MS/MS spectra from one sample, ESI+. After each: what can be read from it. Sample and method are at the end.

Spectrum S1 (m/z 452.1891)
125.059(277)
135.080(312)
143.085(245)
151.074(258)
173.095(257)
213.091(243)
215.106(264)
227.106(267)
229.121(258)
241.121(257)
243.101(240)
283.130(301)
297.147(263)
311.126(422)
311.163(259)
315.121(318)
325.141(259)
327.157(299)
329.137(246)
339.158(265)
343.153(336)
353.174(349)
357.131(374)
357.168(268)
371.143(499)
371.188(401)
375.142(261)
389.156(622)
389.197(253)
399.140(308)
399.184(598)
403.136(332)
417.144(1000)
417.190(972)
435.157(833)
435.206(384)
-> Likely formula C22H26O9 ([M+NH4]+, ion C22H30NO9+). Elutes at 6.0 min.

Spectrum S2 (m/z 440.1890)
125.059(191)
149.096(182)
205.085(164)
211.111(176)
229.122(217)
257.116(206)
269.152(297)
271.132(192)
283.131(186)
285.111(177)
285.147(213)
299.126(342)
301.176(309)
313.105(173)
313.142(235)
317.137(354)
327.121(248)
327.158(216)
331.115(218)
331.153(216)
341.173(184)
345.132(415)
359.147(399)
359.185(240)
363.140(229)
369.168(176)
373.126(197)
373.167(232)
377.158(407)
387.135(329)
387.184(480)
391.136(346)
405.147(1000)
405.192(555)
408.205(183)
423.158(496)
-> Likely formula C21H26O9 ([M+NH4]+, ion C21H30NO9+). Elutes at 6.1 min.

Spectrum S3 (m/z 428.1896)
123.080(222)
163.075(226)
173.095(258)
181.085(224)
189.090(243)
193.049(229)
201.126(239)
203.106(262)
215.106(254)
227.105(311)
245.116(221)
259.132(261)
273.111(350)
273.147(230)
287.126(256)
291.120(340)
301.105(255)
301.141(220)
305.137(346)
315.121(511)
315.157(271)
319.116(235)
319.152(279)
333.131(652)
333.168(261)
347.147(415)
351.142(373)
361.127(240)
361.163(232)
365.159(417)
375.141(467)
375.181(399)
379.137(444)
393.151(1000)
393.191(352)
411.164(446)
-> Precursor loses NH3 to 411.164. Assigned ions: 411.164 C20H27O9+, 333.131 C18H21O6+, 315.121 C18H19O5+. Likely formula C20H26O9 ([M+NH4]+, ion C20H30NO9+). Elutes at 6.0 min.

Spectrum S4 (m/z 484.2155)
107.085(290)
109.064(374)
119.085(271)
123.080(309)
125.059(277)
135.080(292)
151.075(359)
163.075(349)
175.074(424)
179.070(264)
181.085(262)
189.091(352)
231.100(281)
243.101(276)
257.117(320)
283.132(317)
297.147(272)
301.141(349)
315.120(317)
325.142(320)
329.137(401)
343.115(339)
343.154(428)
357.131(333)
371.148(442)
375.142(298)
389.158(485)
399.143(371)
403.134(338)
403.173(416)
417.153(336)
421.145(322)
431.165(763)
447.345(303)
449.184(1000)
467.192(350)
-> Main product ions: 389.158 C21H25O7+, 371.148 C21H23O6+, 175.074 C11H11O2+. Tentative composition C23H34NO10+. Elutes at 6.1 min.

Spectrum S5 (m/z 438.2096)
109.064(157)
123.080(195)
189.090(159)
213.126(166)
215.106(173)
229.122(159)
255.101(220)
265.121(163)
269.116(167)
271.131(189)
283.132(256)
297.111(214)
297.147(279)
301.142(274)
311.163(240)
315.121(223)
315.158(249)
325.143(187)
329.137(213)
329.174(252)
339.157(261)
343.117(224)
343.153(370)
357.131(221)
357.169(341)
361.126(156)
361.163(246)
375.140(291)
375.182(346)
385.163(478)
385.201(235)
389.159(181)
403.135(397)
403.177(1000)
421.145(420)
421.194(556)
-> Likely formula C22H28O8 ([M+NH4]+, ion C22H32NO8+). Elutes at 6.0 min.

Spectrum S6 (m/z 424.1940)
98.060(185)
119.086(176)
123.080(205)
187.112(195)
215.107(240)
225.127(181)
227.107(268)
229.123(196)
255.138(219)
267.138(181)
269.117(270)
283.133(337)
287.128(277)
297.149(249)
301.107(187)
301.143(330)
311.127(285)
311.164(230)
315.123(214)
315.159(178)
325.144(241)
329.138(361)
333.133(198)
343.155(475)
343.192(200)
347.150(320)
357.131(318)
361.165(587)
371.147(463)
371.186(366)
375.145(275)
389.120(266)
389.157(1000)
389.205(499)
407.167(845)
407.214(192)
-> Precursor loses NH3 to 407.167, H2O + NH3 to 389.157. Tentative composition C21H30NO8+. Another ion of the same compound would help confirm this. Elutes at 6.0 min.

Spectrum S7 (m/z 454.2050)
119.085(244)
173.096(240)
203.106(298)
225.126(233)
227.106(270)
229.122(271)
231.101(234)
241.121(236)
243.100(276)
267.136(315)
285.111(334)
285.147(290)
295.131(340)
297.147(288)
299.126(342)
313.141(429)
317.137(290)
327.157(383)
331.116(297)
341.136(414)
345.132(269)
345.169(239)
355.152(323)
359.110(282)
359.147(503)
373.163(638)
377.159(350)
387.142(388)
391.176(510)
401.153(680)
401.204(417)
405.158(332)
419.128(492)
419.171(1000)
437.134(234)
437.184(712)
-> Fragments: 373.163 C21H25O6+, 359.147 C20H23O6+, 341.136 C20H21O5+. Likely formula C22H28O9 ([M+NH4]+, ion C22H32NO9+). Likely class: Prenol lipids. Elutes at 5.9 min.

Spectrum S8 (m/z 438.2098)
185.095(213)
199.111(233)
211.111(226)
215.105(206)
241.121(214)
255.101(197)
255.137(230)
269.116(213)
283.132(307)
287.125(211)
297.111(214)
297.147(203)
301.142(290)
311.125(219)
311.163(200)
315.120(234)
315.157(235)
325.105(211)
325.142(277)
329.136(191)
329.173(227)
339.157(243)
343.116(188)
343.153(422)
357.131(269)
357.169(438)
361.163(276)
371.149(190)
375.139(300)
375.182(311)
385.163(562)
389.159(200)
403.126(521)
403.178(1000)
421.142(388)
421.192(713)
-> Likely formula C22H28O8 ([M+NH4]+, ion C22H32NO8+). Elutes at 6.1 min.

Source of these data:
Source given for the study: environmental samples
Acquired on: Q Exactive
Preparation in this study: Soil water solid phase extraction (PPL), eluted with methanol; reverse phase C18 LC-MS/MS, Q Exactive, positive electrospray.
Extract: solid phase extraction (PPL), methanol
Method: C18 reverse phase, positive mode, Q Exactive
Setting: Amazon rain-forest soil
Material: soil dissolved organic matter
Dataset: Soil DOM
Accession: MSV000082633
